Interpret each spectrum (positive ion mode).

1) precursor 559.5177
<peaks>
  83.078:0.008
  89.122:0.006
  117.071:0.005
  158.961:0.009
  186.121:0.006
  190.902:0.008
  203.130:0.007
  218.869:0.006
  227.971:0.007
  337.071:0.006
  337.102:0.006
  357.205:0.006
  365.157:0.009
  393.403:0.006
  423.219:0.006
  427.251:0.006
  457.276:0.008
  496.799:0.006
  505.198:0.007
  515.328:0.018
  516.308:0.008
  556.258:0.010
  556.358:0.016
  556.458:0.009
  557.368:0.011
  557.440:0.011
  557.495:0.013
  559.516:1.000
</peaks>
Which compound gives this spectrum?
The ion is C34H68N2NaO2+. Another ion of the same compound would help confirm this. RT = 625 s

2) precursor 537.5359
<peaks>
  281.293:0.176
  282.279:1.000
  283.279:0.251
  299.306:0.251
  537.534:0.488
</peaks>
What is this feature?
Tentatively N-[2-(hexadecanoylamino)ethyl]hexadecanamide, CCCCCCCCCCCCCCCC(=O)NCCNC(=O)CCCCCCCCCCCCCCC or a related isomer (C34H68N2O2, [M+H]+). This scan alone may not settle the call. RT = 626 s.
Assigned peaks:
537.534: C34H69N2O2+ precursor
299.306: C18H39N2O+
282.279: C18H36NO+
Possible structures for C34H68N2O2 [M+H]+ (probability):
N-[2-(hexadecanoylamino)ethyl]hexadecanamide, CCCCCCCCCCCCCCCC(=O)NCCNC(=O)CCCCCCCCCCCCCCC 0.70
none of these 0.30

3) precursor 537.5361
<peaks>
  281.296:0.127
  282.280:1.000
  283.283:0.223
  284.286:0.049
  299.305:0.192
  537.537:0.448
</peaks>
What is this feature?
Tentatively N-[2-(hexadecanoylamino)ethyl]hexadecanamide, CCCCCCCCCCCCCCCC(=O)NCCNC(=O)CCCCCCCCCCCCCCC or a related isomer (C34H68N2O2, [M+H]+). Likely class: Fatty Acyls. RT = 627 s.
Assigned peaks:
537.537: C34H69N2O2+ precursor
299.305: C18H39N2O+
282.280: C18H36NO+
281.296: C18H37N2+
Possible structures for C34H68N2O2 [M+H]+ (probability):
N-[2-(hexadecanoylamino)ethyl]hexadecanamide, CCCCCCCCCCCCCCCC(=O)NCCNC(=O)CCCCCCCCCCCCCCC 0.68
none of these 0.32

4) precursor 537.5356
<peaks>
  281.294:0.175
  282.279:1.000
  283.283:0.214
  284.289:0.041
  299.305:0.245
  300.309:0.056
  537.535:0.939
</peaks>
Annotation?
Tentatively N-[2-(hexadecanoylamino)ethyl]hexadecanamide, CCCCCCCCCCCCCCCC(=O)NCCNC(=O)CCCCCCCCCCCCCCC or a related isomer (C34H68N2O2, [M+H]+). RT = 628 s.
Assigned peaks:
537.535: C34H69N2O2+ precursor
299.305: C18H39N2O+
282.279: C18H36NO+
281.294: C18H37N2+
Possible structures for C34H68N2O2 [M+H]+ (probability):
N-[2-(hexadecanoylamino)ethyl]hexadecanamide, CCCCCCCCCCCCCCCC(=O)NCCNC(=O)CCCCCCCCCCCCCCC 0.68
none of these 0.32

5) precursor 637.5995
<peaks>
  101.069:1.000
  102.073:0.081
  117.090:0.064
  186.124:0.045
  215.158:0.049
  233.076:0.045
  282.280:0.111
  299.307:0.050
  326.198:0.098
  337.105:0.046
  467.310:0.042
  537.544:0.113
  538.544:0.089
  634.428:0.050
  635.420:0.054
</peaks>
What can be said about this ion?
Reads as inorganic or metal-containing ion. This scan alone may not settle the call. RT = 628 s

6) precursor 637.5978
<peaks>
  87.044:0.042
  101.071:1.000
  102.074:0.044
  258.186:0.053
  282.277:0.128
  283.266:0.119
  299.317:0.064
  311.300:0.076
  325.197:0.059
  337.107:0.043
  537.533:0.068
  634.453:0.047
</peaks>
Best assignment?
Reads as inorganic or metal-containing ion. This scan alone may not settle the call. RT = 630 s

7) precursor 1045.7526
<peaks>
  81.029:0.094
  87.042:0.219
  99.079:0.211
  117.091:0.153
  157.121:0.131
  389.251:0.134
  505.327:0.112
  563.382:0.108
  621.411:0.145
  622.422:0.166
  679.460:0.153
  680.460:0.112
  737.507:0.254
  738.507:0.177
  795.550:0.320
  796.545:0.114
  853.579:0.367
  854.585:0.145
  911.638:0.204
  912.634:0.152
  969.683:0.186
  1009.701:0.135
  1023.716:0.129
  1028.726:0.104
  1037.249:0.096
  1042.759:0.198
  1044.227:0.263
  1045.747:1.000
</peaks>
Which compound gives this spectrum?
Losses from the precursor: NH3 to 1028.726. Low-mass fragments fit 117.091 C6H13O2+. RT = 635 s

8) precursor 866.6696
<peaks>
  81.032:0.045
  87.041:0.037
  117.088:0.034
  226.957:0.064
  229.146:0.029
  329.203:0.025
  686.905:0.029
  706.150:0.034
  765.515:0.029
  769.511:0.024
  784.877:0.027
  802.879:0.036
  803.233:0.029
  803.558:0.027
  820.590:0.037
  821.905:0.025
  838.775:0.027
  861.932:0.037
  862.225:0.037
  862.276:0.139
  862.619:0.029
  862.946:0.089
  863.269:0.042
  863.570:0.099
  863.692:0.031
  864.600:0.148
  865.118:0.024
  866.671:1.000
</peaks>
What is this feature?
Best ion formula, uncertain: C48H93NNaO10+. Another ion of the same compound would help confirm this. RT = 637 s

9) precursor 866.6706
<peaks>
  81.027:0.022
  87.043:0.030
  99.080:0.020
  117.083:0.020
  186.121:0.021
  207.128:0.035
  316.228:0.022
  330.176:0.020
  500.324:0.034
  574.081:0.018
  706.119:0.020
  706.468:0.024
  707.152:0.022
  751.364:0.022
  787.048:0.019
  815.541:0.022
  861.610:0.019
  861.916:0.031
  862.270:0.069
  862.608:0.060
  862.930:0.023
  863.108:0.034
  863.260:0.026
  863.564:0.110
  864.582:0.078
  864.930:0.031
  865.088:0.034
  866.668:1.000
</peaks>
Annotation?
Best ion formula, uncertain: C48H93NNaO10+. Another ion of the same compound would help confirm this. RT = 638 s

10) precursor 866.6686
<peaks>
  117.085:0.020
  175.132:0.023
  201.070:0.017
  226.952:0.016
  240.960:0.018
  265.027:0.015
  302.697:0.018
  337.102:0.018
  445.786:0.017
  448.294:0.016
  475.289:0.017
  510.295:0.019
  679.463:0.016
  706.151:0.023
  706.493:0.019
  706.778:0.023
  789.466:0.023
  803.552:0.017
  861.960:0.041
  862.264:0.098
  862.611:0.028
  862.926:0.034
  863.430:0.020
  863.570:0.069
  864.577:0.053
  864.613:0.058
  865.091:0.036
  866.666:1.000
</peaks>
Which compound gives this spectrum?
Best ion formula, uncertain: C48H93NNaO10+. Another ion of the same compound would help confirm this. RT = 638 s

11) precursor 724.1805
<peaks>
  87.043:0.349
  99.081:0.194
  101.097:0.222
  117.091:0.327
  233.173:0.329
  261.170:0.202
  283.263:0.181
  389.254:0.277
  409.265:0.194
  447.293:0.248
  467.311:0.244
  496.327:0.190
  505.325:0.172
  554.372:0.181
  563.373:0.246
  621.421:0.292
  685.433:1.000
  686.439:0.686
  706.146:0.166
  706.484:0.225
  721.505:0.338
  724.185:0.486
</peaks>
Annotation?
Low-mass fragments fit 117.091 C6H13O2+, 87.043 C4H7O2+. RT = 647 s

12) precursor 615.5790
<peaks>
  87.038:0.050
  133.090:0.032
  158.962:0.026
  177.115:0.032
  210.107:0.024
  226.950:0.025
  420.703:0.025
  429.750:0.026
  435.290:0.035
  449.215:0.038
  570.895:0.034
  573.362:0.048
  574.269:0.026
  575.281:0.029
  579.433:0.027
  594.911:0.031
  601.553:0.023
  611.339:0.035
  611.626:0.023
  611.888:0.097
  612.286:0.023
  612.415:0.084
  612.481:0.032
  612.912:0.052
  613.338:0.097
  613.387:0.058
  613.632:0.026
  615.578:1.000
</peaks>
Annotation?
Best ion formula, uncertain: C38H76N2NaO2+. Another ion of the same compound would help confirm this. RT = 649 s

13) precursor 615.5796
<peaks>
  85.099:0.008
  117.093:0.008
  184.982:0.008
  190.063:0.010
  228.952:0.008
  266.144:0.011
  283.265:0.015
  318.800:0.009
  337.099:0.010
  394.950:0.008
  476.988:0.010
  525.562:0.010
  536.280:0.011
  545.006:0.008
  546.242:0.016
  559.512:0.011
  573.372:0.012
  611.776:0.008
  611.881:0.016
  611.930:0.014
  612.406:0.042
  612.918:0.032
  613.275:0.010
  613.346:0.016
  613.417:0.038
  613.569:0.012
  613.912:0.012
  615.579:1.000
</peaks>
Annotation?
Best ion formula, uncertain: C38H76N2NaO2+. Another ion of the same compound would help confirm this. RT = 651 s

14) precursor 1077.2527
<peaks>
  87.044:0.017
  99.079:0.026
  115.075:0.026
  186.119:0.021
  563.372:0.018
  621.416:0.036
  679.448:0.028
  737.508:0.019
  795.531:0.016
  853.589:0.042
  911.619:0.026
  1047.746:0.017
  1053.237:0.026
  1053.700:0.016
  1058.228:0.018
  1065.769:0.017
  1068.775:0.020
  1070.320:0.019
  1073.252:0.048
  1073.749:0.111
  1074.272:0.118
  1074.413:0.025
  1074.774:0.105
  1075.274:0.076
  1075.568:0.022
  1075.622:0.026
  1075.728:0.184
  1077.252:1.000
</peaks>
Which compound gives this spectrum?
Low-mass fragments fit 115.075 C6H11O2+, 87.044 C4H7O2+. RT = 651 s

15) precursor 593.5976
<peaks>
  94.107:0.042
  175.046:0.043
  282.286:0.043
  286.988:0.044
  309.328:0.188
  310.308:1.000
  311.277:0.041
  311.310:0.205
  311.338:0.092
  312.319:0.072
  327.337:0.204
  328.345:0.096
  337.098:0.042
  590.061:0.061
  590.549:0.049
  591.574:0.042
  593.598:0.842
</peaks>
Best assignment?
The ion is C38H77N2O2+. This scan alone may not settle the call. RT = 652 s

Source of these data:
Organism or sample type: Homo sapiens
Instrument: maXis
Material: feces
Data set: Danone fermentation study
Keywords: fecal, fermentation, fermented foods
